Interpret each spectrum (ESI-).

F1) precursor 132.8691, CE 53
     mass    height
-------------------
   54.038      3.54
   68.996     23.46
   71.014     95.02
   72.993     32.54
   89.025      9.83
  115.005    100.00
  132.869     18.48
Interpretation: No confident match or formula. The spectrum may be mixed. RT = 915 s

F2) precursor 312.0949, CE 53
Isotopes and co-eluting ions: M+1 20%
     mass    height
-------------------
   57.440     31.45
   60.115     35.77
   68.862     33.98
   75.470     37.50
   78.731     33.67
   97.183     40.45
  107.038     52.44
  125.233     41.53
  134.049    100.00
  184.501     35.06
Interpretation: [M+HCOO]- of C10H13N5O4; probably Adenosine, Nc1ncnc2c1ncn2C1OC(CO)C(O)C1O or a near isomer. Much of the strong signal is not assigned to this ion. RT = 915 s

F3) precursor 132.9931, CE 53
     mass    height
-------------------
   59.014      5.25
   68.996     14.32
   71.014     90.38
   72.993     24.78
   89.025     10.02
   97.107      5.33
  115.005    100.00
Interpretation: By mass alone: 71.014 C3H3O2-, 59.014 C2H3O2-. The spectrum may be mixed. RT = 915 s

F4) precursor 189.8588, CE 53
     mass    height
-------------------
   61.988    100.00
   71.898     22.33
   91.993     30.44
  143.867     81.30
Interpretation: Reads as inorganic or metal-containing ion. This scan alone may not settle the call. (p = 0.78). RT = 918 s

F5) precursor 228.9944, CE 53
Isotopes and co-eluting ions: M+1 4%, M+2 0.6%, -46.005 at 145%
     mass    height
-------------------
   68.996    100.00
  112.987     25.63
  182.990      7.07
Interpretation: Ion formula probably C4H3F6O4-. (p = 0.84). RT = 924 s

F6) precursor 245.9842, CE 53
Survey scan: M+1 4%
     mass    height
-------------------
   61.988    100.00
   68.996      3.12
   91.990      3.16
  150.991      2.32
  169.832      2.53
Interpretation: Tentative formulas, best first: C4H9NO7PS- 0.19. RT = 924 s

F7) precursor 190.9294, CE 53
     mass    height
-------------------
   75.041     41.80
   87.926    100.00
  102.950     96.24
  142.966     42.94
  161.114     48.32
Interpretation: Reads as inorganic or metal-containing ion. (p = 0.65). RT = 924 s

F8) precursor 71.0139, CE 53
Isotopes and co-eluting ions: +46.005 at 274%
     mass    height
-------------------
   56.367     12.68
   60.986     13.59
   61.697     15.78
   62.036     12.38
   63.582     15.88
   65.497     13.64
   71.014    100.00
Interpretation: Ion formula probably C3H3O2-. Possibly formed in the source. RT = 924 s

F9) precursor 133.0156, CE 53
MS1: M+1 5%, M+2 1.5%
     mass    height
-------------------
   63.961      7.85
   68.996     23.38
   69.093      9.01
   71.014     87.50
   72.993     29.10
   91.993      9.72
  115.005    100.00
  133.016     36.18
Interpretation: Ion formula probably C5HN4O-. This scan alone may not settle the call. RT = 927 s

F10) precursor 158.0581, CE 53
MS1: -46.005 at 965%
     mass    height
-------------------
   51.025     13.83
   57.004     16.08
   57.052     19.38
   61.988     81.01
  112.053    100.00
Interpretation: Neutral losses: CH2O2 to 112.053. Ion formula probably C3H13NO4P-. This scan alone may not settle the call. RT = 934 s

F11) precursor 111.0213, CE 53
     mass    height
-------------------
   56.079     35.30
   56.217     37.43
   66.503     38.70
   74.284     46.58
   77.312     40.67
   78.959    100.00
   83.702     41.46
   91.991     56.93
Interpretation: Reads as inorganic or metal-containing ion. This scan alone may not settle the call. (p = 0.78). RT = 934 s

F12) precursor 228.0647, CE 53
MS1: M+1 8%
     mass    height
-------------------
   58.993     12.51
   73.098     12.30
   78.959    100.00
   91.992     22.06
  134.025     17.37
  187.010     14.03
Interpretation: Tentative formulas, best first: C6H15NO6P- 0.19. RT = 940 s

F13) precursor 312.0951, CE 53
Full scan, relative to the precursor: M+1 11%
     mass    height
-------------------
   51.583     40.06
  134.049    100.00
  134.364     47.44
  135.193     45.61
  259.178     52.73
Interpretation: Ion formula probably C11H14N5O6-. This scan alone may not settle the call. Much of the strong signal is not assigned to this ion. RT = 940 s

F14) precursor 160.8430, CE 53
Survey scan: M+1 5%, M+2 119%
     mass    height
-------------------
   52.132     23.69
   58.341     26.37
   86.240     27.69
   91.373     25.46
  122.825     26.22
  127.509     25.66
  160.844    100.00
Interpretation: Reads as inorganic or metal-containing ion. This scan alone may not settle the call. (p = 0.78). RT = 940 s

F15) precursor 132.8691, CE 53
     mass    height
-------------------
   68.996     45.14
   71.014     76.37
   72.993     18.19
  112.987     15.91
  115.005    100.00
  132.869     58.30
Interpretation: Unknown. The spectrum may be mixed. RT = 940 s

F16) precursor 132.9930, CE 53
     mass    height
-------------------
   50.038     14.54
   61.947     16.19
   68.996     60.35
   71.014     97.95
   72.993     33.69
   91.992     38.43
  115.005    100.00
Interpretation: By mass alone: 71.014 C3H3O2-. The spectrum may be mixed. RT = 940 s

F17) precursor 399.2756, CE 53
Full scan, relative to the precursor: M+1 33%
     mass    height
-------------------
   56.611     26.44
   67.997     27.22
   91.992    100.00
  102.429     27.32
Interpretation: Ion formula probably C22H39O6-. This scan alone may not settle the call. Much of the strong signal is not assigned to this ion. RT = 940 s

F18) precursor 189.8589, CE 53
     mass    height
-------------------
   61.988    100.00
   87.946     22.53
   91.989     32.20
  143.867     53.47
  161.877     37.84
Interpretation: Reads as inorganic or metal-containing ion. This scan alone may not settle the call. (p = 0.78). RT = 943 s

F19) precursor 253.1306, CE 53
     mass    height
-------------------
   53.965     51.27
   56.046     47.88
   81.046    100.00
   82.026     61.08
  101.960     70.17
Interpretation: Ion formula probably C11H17N4O3-. This scan alone may not settle the call. Much of the strong signal is not assigned to this ion. RT = 943 s

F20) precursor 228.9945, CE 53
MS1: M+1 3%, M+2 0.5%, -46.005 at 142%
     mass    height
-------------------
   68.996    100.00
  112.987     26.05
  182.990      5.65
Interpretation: Ion formula probably C4H3F6O4-. (p = 0.84). RT = 946 s

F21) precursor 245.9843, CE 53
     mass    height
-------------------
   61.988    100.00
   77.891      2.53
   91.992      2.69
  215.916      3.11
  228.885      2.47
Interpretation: Tentative formulas, best first: C4H9NO7PS- 0.42. RT = 949 s

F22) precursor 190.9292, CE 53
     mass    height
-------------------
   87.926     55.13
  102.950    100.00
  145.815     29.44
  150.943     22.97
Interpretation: Reads as inorganic or metal-containing ion. (p = 0.65). RT = 949 s

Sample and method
Organism: Mus musculus
Acquired on: Thermo Q Exactive Orbitrap
Material: duodenum intestinal content
Time: 4 h after injection
Treatment: vehicle (saline)
Sample: treatment group: Vehicle; chromatography: HILIC; Merck SeQuant ZIC-HILIC (150 x 2.1 mm, 5 µm); sample source: Intestinal content
Data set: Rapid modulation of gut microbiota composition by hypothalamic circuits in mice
